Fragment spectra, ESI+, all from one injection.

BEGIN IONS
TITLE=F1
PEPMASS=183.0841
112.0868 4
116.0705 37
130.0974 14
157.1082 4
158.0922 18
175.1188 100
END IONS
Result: Small ions: 130.0974 C5H12N3O+, 116.0705 C5H10NO2+. No confident formula. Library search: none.

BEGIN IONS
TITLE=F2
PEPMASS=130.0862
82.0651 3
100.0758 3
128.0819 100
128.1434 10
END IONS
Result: Composition C6H12NO2+; not identified further. Much of the strong signal is not assigned to this ion.

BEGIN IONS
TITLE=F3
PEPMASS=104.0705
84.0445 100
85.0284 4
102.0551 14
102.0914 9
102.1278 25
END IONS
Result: Composition C4H10NO2+; not identified further.
